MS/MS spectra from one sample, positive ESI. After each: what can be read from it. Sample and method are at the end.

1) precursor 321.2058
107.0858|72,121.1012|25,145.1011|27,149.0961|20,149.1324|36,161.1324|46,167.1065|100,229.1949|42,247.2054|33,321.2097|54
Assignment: Neutral losses: C2H2O3 to 247.2054. Formula candidates: C19H29O4+ (score 0.87, explains 85%). The first would be C19H28O4 as [M+H]+. Assuming C19H29O4+: main product ions: 247.2054 C17H27O+, 229.1949 C17H25+, 167.1065 C10H15O2+, 161.1324 C12H17+, 149.1324 C11H17+, 149.0961 C10H13O+, 145.1011 C11H13+, 107.0858 C8H11+. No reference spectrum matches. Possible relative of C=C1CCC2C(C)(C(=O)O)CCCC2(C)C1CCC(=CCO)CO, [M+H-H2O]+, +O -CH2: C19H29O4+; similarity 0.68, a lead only. Retention 4.3 min.

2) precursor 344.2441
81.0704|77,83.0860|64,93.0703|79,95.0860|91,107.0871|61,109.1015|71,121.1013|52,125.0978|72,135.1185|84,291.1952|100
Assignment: Best ion formula, uncertain: C18H34NO5+. Confidence 0.81. Retention 4.3 min.
Peak assignments: 81.0704 C6H9+; 83.0860 C6H11+; 93.0703 C7H9+; 95.0860 C7H11+; 109.1015 C8H13+; 291.1952 C18H27O3+ loss of 2 H2O + NH3

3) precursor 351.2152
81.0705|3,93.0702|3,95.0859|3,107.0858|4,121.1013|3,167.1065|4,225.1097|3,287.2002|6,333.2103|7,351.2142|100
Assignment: Neutral losses: CH2O2 + H2O to 287.2002. Small ions: 107.0858 C8H11+, 95.0859 C7H11+, 93.0702 C7H9+, 81.0705 C6H9+. Formula: undetermined. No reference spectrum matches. Retention 4.3 min.

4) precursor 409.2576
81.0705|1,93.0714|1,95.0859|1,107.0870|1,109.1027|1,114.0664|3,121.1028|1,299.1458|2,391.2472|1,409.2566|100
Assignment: Best ion formula, uncertain: C23H37O6+. Retention 4.3 min.

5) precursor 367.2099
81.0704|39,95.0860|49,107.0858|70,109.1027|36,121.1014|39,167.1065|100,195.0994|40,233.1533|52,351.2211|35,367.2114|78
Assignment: Best ion formula, uncertain: C18H32NaO6+. Another ion of the same compound would help confirm this. Confidence 0.89. Retention 4.4 min.
Peak assignments: 81.0704 C6H9+; 95.0860 C7H11+; 107.0858 C8H11+; 167.1065 C10H15O2+; 195.0994 C9H16NaO3+ loss of C9H16O3; 233.1533 C15H21O2+ loss of C3H11NaO4; 367.2114 C18H32NaO6+ precursor

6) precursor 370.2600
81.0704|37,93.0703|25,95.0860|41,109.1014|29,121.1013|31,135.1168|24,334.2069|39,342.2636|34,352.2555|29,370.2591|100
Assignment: Small ions: 109.1014 C8H13+, 95.0860 C7H11+, 93.0703 C7H9+, 81.0704 C6H9+. Formula: undetermined. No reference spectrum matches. Retention 4.4 min.

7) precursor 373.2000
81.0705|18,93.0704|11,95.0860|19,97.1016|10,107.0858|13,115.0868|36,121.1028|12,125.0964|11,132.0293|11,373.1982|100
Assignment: Best ion formula, uncertain: C20H30NaO5+. Another ion of the same compound would help confirm this. Retention 4.4 min.

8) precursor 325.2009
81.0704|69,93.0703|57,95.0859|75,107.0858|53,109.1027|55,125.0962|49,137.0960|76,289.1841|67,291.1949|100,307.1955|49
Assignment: Composition C18H29O5+; not identified further. Confidence 0.99. Retention 4.4 min.
Peak assignments: 81.0704 C6H9+; 93.0703 C7H9+; 95.0859 C7H11+; 107.0858 C8H11+; 125.0962 C8H13O+; 137.0960 C9H13O+ loss of C9H16O4

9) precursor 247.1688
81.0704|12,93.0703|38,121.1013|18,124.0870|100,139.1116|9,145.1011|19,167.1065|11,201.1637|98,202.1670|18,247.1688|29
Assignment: Composition C16H23O2+; not identified further. Confidence 1.00. Retention 4.4 min.
Peak assignments: 81.0704 C6H9+ loss of C10H14O2; 93.0703 C7H9+ loss of C9H14O2; 139.1116 C9H15O+ loss of C7H8O; 145.1011 C11H13+ loss of C5H10O2; 167.1065 C10H15O2+ loss of C6H8; 201.1637 C15H21+ loss of CH2O2; 247.1688 C16H23O2+ precursor

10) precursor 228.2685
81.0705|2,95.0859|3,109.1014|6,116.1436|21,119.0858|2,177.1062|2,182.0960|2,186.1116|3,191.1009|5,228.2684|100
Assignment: Composition C15H34N+; not identified further. Class: Organonitrogen compounds. This scan alone may not settle the call. Confidence 0.95. Retention 4.4 min.
Peak assignments: 116.1436 C7H18N+ loss of C8H16; 228.2684 C15H34N+ precursor

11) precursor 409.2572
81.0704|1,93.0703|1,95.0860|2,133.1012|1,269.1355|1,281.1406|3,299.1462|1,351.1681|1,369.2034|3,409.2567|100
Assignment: Best ion formula, uncertain: C23H37O6+. This scan alone may not settle the call. Retention 4.4 min.

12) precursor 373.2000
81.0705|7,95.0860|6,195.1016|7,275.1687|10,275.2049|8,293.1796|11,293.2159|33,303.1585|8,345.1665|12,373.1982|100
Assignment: Best ion formula, uncertain: C20H30NaO5+. This scan alone may not settle the call. Retention 4.5 min.

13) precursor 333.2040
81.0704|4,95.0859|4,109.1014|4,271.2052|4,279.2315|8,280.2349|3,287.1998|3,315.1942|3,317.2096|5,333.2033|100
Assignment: Ion C18H30NaO4+, likely [M+Na]+ of C18H30O4; structure open. This scan alone may not settle the call. Confidence 0.86. Retention 4.5 min.
Peak assignments: 81.0704 C6H9+; 95.0859 C7H11+; 109.1014 C8H13+; 315.1942 C18H28NaO3+ loss of H2O; 333.2033 C18H30NaO4+ precursor

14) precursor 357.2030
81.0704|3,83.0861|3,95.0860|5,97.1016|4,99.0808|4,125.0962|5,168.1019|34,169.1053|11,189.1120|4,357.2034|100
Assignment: Best ion formula, uncertain: C20H30NaO4+. This scan alone may not settle the call. Retention 4.5 min.

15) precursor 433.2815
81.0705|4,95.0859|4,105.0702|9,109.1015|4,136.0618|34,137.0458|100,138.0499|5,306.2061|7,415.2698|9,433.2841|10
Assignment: Best ion formula, uncertain: C23H37N4O4+. This scan alone may not settle the call. Confidence 0.67. Retention 4.5 min.
Peak assignments: 105.0702 C8H9+; 109.1015 C8H13+; 137.0458 C5H5N4O+; 306.2061 C18H28NO3+ loss of C5H9N3O; 415.2698 C23H35N4O3+ loss of H2O; 433.2841 C23H37N4O4+ precursor

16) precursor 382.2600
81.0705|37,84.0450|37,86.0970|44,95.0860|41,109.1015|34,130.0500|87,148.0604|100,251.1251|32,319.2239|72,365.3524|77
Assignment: Best ion formula, uncertain: C21H36NO5+. This scan alone may not settle the call. Confidence 0.72. Retention 4.5 min.
Peak assignments: 81.0705 C6H9+; 84.0450 C4H6NO+; 86.0970 C5H12N+; 95.0860 C7H11+; 109.1015 C8H13+; 130.0500 C5H8NO3+; 148.0604 C5H10NO4+

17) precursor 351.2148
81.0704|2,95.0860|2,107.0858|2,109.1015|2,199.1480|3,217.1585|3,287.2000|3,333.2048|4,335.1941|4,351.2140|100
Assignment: Neutral losses: H2O to 333.2048, CH2O2 + H2O to 287.2000. Small ions: 109.1015 C8H13+, 107.0858 C8H11+, 95.0860 C7H11+, 81.0704 C6H9+. Formula: undetermined. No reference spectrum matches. Retention 4.5 min.

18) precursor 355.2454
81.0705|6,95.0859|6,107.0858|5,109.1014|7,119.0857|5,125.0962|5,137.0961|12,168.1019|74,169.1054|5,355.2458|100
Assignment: Best ion formula, uncertain: C18H36NaO5+. Another ion of the same compound would help confirm this. Retention 4.6 min.

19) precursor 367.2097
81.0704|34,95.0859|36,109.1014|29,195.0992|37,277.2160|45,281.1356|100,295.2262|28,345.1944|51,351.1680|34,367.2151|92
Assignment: Small ions: 109.1014 C8H13+, 95.0859 C7H11+, 81.0704 C6H9+. Formula: undetermined. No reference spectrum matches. Retention 4.6 min.

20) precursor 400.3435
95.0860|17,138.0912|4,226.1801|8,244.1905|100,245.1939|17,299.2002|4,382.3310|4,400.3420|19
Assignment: Best ion formula, uncertain: C23H46NO4+. This scan alone may not settle the call. Confidence 0.70. Retention 4.6 min.
Peak assignments: 95.0860 C7H11+; 138.0912 C8H12NO+; 226.1801 C13H24NO2+ loss of C10H22O2; 244.1905 C13H26NO3+ loss of C10H20O; 400.3420 C23H46NO4+ precursor

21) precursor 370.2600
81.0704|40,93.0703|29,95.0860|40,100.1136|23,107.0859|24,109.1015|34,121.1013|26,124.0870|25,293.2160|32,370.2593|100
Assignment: Small ions: 124.0870 C6H10N3+, 109.1015 C8H13+, 107.0859 C8H11+, 95.0860 C7H11+, 93.0703 C7H9+, 81.0704 C6H9+. Formula candidates: C21H32N5O+ (score 0.25, explains 67%). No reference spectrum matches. Retention 4.6 min.

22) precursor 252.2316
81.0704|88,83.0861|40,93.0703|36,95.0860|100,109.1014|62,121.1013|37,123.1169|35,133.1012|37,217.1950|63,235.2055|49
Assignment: A weak lead: FA 16:2 amide, C16H29NO, [M+H]+. Confidence 0.52. Retention 4.6 min.
Peak assignments: 81.0704 C6H9+ loss of C10H21NO; 83.0861 C6H11+ loss of C10H19NO; 93.0703 C7H9+ loss of C9H21NO; 95.0860 C7H11+ loss of C9H19NO; 109.1014 C8H13+ loss of C8H17NO; 123.1169 C9H15+ loss of C7H15NO; 217.1950 C16H25+ loss of H2O + NH3; 235.2055 C16H27O+ loss of NH3

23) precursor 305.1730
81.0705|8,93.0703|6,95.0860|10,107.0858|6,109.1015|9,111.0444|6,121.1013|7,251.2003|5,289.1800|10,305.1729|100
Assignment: Best ion formula, uncertain: C16H26NaO4+. Another ion of the same compound would help confirm this. Confidence 0.73. Retention 4.6 min.
Peak assignments: 81.0705 C6H9+; 93.0703 C7H9+; 95.0860 C7H11+; 107.0858 C8H11+ loss of C8H15NaO4; 109.1015 C8H13+ loss of C8H13NaO4; 111.0444 C6H7O2+ loss of C10H19NaO2; 305.1729 C16H26NaO4+ precursor

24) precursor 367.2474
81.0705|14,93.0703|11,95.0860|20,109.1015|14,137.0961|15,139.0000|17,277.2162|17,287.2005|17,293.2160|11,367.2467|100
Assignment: Best ion formula, uncertain: C21H35O5+. This scan alone may not settle the call. Confidence 0.79. Retention 4.6 min.
Peak assignments: 81.0705 C6H9+; 93.0703 C7H9+; 95.0860 C7H11+; 109.1015 C8H13+; 137.0961 C9H13O+; 277.2162 C18H29O2+ loss of C3H6O3; 287.2005 C19H27O2+ loss of C2H8O3; 367.2467 C21H35O5+ precursor

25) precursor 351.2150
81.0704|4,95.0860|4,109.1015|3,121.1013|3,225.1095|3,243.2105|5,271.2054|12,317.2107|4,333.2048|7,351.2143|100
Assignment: Neutral losses: H2O to 333.2048. Small ions: 109.1015 C8H13+, 95.0860 C7H11+, 81.0704 C6H9+. Formula candidates: C19H28N4NaO+ (score 0.12, explains 81%). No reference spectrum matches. Retention 4.6 min.

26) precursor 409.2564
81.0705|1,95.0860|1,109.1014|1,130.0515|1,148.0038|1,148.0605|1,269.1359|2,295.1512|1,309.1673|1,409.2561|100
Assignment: Small ions: 148.0605 C5H10NO4+, 109.1014 C8H13+, 95.0860 C7H11+, 81.0705 C6H9+. Formula: undetermined. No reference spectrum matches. Retention 4.6 min.

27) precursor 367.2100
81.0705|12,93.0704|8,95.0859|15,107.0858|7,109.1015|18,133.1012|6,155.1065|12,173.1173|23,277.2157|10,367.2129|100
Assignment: Best ion formula, uncertain: C20H31O6+. Confidence 0.60. Retention 4.7 min.
Peak assignments: 81.0705 C6H9+; 93.0704 C7H9+; 95.0859 C7H11+; 107.0858 C8H11+; 109.1015 C8H13+; 155.1065 C9H15O2+; 173.1173 C9H17O3+ loss of C11H14O3; 277.2157 C18H29O2+ loss of C2H2O4; 367.2129 C20H31O6+ precursor

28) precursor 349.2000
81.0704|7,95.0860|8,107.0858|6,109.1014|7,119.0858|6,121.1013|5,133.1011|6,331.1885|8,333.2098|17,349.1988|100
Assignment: Small ions: 119.0858 C9H11+, 109.1014 C8H13+, 107.0858 C8H11+, 95.0860 C7H11+, 81.0704 C6H9+. Formula: undetermined. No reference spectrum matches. Retention 4.7 min.

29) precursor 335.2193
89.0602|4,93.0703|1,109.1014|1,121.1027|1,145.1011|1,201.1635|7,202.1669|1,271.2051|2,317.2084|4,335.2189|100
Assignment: Composition C18H32NaO4+; not identified further. This scan alone may not settle the call. Confidence 0.93. Retention 4.7 min.
Peak assignments: 93.0703 C7H9+; 109.1014 C8H13+; 145.1011 C11H13+ loss of C7H19NaO4; 201.1635 C15H21+ loss of C3H11NaO4; 317.2084 C18H30NaO3+ loss of H2O; 335.2189 C18H32NaO4+ precursor

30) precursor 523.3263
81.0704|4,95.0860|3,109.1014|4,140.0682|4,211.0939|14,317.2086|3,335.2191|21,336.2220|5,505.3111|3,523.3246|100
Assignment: Small ions: 109.1014 C8H13+, 95.0860 C7H11+, 81.0704 C6H9+. Formula: undetermined. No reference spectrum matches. Retention 4.7 min.

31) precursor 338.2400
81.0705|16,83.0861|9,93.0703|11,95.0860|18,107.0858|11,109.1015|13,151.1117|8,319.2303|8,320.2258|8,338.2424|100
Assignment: Small ions: 109.1015 C8H13+, 107.0858 C8H11+, 95.0860 C7H11+, 93.0703 C7H9+, 83.0861 C6H11+, 81.0705 C6H9+. Formula: undetermined. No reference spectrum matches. Retention 4.7 min.

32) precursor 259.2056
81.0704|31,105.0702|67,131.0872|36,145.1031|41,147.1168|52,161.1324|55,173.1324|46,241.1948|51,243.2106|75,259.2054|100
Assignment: Composition C18H27O+; not identified further. Confidence 1.00. Retention 4.7 min.
Peak assignments: 81.0704 C6H9+ loss of C12H18O; 105.0702 C8H9+ loss of C10H18O; 147.1168 C11H15+ loss of C7H12O; 161.1324 C12H17+ loss of C6H10O; 173.1324 C13H17+ loss of C5H10O; 241.1948 C18H25+ loss of H2O; 259.2054 C18H27O+ precursor

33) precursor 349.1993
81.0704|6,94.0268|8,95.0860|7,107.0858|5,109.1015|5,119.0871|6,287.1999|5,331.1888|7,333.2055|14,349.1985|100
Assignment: Neutral losses: H2O to 331.1888. Small ions: 109.1015 C8H13+, 107.0858 C8H11+, 95.0860 C7H11+, 81.0704 C6H9+. Formula: undetermined. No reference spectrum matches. Retention 4.8 min.

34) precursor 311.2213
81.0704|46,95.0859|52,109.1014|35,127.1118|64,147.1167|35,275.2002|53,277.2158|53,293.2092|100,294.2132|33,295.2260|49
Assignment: Composition C18H31O4+; not identified further. Confidence 0.99. Retention 4.8 min.
Candidates for C18H30O4 [M+H]+, with the chance of each: CCC=CCC=CC=COC(O)CCCCCCCC(=O)O, p=0.06; not listed, p=0.94
Peak assignments: 81.0704 C6H9+; 95.0859 C7H11+; 109.1014 C8H13+; 127.1118 C8H15O+ loss of C10H16O3; 147.1167 C11H15+ loss of C7H16O4; 275.2002 C18H27O2+ loss of 2 H2O

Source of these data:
Organism listed for the study: Homo sapiens
Mass spectrometer: Q Exactive
Preparation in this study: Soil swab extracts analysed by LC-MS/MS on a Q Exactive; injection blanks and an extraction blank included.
This injection: time: 16 days since placement; setting: pine forest; treatment: corpse decomposition; material: soil beneath corpse left hip; health: post rupture
Project: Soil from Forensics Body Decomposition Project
Keywords: Corpse, Swab, Decomposition
Accession: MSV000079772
